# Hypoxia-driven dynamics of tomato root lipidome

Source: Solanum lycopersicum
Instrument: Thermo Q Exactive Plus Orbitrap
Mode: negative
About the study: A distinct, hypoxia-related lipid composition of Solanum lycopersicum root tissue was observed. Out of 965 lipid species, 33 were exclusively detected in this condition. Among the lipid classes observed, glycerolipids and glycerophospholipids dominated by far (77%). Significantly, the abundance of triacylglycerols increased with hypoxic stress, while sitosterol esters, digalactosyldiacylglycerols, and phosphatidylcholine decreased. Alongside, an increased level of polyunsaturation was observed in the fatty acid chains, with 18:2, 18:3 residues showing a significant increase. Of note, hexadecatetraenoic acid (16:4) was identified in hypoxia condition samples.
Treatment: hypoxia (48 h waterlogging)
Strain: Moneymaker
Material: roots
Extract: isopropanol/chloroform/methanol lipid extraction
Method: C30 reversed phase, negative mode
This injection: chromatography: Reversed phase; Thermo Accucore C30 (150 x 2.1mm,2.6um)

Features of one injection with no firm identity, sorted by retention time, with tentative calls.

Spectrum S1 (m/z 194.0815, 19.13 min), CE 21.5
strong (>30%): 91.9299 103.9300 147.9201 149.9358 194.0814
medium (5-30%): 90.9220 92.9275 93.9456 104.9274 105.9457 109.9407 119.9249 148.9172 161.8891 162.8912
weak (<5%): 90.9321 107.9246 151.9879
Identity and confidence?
Reads as inorganic or metal-containing ion. The spectrum may be mixed.

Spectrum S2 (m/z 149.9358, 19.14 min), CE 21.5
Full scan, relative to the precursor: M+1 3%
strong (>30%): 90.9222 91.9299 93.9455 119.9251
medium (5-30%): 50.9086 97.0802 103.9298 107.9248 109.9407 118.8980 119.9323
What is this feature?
Reads as inorganic or metal-containing ion.

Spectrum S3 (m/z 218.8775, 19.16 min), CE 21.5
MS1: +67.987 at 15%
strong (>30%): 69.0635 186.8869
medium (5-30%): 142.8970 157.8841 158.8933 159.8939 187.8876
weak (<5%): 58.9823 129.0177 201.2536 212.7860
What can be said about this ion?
Reads as inorganic or metal-containing ion. A better scan would help confirm this.

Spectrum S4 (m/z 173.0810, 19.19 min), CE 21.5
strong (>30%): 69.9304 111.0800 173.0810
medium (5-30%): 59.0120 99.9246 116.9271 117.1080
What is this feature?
Reads as inorganic or metal-containing ion. A better scan would help confirm this.

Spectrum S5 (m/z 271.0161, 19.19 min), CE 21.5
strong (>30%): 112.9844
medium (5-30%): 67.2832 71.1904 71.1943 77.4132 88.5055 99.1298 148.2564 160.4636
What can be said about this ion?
Reads as inorganic or metal-containing ion. A better scan would help confirm this.

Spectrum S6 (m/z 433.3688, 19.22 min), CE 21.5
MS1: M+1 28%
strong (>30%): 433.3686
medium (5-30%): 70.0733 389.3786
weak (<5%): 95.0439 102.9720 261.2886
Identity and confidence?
Ion formula probably C28H49O3-.

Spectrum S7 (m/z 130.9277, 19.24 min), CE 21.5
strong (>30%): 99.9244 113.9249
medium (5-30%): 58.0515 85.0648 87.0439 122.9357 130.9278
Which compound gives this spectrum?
Reads as inorganic or metal-containing ion.

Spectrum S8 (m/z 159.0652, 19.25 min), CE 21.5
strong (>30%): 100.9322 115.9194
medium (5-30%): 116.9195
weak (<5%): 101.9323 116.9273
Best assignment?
Reads as inorganic or metal-containing ion. The spectrum may be mixed.

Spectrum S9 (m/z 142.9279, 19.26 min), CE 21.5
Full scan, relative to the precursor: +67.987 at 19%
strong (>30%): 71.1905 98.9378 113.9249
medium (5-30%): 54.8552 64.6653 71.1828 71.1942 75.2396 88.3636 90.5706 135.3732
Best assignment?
Reads as inorganic or metal-containing ion. A better scan would help confirm this.

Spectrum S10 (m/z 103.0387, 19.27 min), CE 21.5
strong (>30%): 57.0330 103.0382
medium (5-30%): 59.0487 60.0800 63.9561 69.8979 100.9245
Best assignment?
Mass differences fit CO2 to 59.0487, CH2O2 to 57.0330.

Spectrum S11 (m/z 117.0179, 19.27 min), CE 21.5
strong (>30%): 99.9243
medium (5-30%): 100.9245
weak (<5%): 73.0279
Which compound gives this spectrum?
Reads as inorganic or metal-containing ion. A better scan would help confirm this. The spectrum may be mixed.

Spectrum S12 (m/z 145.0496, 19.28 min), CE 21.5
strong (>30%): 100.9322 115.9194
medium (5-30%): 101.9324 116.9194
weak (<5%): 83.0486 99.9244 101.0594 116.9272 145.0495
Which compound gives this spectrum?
Reads as inorganic or metal-containing ion. The spectrum may be mixed.

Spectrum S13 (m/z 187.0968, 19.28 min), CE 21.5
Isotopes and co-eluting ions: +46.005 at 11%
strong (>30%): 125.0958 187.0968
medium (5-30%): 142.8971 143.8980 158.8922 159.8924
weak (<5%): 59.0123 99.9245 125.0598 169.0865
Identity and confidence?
Reads as inorganic or metal-containing ion. A better scan would help confirm this.

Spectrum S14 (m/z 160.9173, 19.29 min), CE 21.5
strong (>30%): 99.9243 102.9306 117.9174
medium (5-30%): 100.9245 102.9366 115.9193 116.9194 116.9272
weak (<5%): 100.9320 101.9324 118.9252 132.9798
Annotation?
Reads as inorganic or metal-containing ion. The spectrum may be mixed.

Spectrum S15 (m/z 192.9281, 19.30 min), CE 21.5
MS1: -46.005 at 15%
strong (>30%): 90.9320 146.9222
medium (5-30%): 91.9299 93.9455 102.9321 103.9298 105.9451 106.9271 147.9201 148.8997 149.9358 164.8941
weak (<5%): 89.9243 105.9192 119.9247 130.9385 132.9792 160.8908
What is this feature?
Reads as inorganic or metal-containing ion.

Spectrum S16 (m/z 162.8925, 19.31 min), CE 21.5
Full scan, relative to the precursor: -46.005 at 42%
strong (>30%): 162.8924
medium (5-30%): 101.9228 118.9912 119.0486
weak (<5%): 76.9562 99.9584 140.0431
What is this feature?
Reads as inorganic or metal-containing ion. A better scan would help confirm this.

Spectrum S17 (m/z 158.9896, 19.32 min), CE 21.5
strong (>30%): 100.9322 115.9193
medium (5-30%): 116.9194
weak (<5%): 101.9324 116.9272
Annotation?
Reads as inorganic or metal-containing ion. The spectrum may be mixed.

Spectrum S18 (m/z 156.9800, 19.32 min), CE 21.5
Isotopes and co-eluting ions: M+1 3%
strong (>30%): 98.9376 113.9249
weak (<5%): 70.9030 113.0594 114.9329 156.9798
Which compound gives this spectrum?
Reads as inorganic or metal-containing ion.

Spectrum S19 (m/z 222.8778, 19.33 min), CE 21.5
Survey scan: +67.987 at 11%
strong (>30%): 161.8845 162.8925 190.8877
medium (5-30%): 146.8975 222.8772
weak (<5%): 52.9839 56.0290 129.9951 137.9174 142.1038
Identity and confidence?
Reads as inorganic or metal-containing ion.

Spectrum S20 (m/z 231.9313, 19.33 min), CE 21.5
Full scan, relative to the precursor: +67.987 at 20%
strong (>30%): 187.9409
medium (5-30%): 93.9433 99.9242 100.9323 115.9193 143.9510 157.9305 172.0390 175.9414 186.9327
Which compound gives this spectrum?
Reads as inorganic or metal-containing ion.

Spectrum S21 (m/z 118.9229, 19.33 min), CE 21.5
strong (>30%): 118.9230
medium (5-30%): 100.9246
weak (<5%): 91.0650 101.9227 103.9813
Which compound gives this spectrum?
Reads as inorganic or metal-containing ion.

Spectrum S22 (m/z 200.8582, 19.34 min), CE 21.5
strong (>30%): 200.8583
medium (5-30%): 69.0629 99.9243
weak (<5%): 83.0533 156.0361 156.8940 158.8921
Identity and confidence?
Reads as inorganic or metal-containing ion. A better scan would help confirm this.

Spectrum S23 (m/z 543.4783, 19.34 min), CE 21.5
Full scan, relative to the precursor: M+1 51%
strong (>30%): 543.4786 [C36H63O3- (precursor)]
medium (5-30%): 499.4877 [C35H63O- (loss of CO2)]
weak (<5%): 202.1507 224.2436 253.1505
What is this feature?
Ion formula probably C36H63O3-.

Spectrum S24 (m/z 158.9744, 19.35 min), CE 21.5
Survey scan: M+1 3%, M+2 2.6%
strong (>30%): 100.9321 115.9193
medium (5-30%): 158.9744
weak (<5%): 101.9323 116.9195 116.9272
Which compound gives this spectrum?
Reads as inorganic or metal-containing ion.

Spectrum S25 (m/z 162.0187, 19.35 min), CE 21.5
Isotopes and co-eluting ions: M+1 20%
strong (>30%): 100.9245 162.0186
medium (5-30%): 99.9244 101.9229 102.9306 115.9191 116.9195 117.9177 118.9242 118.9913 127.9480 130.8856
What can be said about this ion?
Reads as inorganic or metal-containing ion.
